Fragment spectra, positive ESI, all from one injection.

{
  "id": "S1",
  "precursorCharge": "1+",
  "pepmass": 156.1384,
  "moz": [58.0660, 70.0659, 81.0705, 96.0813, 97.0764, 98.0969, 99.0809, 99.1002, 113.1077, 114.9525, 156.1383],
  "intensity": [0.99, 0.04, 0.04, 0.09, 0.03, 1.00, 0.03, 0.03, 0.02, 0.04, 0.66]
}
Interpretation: Tentatively Triacetonamine, CC1(C)CC(=O)CC(C)(C)N1 (C9H17NO, [M+H]+). (p = 0.66). tR 491 s.
Possible structures for C9H17NO [M+H]+ (probability): Triacetonamine, CC1(C)CC(=O)CC(C)(C)N1 (0.66) | not listed (0.34)
Peaks: 58.0660: C3H8N+ (C6H10O lost) | 81.0705: C6H9+ (C3H9NO lost) | 96.0813: C6H10N+ (C3H8O lost) | 98.0969: C6H12N+ (C3H6O lost) | 156.1383: C9H18NO+ precursor

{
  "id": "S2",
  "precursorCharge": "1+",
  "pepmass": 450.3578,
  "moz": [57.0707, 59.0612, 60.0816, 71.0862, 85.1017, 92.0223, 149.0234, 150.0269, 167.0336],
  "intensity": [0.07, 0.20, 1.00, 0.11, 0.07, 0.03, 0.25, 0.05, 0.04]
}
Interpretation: Tentative composition C27H48NO4+. This ion alone may not settle the call. (p = 0.88). tR 491 s.
Peaks: 57.0707: C4H9+ | 71.0862: C5H11+ | 85.1017: C6H13+ | 149.0234: C8H5O3+ | 167.0336: C8H7O4+

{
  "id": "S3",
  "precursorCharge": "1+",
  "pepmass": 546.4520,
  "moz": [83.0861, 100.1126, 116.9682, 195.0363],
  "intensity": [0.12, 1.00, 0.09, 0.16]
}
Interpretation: Ranked ion formulas (unconfirmed): C34H60NO4+ (47% of fragment height). Under C34H60NO4+: assigned ions: 100.1126 C6H14N+, 83.0861 C6H11+. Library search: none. tR 492 s.

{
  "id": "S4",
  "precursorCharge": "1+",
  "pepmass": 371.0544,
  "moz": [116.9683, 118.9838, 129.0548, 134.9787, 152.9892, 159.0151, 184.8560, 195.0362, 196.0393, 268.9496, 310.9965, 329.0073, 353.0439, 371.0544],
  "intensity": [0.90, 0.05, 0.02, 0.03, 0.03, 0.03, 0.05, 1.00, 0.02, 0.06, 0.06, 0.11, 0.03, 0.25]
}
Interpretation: Likely metal adduct ion. (p = 0.78). tR 492 s.

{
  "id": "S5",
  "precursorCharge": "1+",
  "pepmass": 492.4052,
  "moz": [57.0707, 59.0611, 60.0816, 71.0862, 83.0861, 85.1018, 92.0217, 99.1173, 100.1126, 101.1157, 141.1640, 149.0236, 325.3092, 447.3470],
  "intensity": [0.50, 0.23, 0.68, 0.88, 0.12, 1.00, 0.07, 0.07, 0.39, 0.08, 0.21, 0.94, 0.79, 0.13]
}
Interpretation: Tentative composition C30H54NO4+. Likely class: Benzene and substituted derivatives. (p = 0.82). tR 492 s.
Peaks: 57.0707: C4H9+ | 71.0862: C5H11+ | 83.0861: C6H11+ | 85.1018: C6H13+ | 99.1173: C7H15+ | 141.1640: C10H21+ | 149.0236: C8H5O3+

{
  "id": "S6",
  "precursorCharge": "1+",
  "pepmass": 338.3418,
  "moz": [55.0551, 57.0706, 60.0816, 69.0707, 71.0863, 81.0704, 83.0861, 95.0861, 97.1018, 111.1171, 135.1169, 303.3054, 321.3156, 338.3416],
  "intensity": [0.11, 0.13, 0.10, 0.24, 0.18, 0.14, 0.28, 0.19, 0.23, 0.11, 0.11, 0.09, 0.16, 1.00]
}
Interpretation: Tentatively the lipid FA 22:1 amide (C22H43NO, [M+H]+). (p = 0.57). tR 493 s.
Peaks: 55.0551: C4H7+ | 57.0706: C4H9+ | 60.0816: C3H10N+ | 69.0707: C5H9+ | 71.0863: C5H11+ | 81.0704: C6H9+ | 83.0861: C6H11+ | 95.0861: C7H11+ | 97.1018: C7H13+ | 111.1171: C8H15+ | 135.1169: C10H15+ | 303.3054: C22H39+ (H2O + NH3 lost) | 321.3156: C22H41O+ (NH3 lost) | 338.3416: C22H44NO+ precursor

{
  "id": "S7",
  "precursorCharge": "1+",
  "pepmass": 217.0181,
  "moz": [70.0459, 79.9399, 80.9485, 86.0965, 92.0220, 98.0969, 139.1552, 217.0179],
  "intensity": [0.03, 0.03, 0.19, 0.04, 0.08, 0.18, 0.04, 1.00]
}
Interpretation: Likely inorganic or metal-containing ion. This scan alone may not settle the call. (p = 0.78). tR 493 s.

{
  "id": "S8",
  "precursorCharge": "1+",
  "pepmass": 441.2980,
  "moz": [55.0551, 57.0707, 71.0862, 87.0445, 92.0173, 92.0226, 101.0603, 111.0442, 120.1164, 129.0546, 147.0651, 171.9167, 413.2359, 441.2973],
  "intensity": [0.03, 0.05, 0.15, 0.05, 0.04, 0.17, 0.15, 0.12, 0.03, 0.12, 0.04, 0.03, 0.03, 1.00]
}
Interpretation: Tentative composition C26H42NaO4+. This scan alone may not settle the call. (p = 0.69). tR 494 s.
Possible structures for C26H42O4 [M+Na]+ (probability): Diisononyl phthalate, CC(C)CCCCCCOC(=O)c1ccccc1C(=O)OCCCCCCC(C)C (0.08) | bis(2-ethylheptyl) benzene-1,2-dicarboxylate, CCCCCC(CC)COC(=O)c1ccccc1C(=O)OCC(CC)CCCCC (0.03) | not listed (0.89)
Peaks: 55.0551: C4H7+ | 57.0707: C4H9+ | 71.0862: C5H11+ | 87.0445: C4H7O2+ | 101.0603: C5H9O2+ | 111.0442: C6H7O2+ | 129.0546: C6H9O3+ | 147.0651: C6H11O4+ | 441.2973: C26H42NaO4+ precursor

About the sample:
Mass spectrometer: Q-Exactive MS
Study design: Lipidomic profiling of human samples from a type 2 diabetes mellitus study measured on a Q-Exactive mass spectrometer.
Sample: run type: pooled QC
Data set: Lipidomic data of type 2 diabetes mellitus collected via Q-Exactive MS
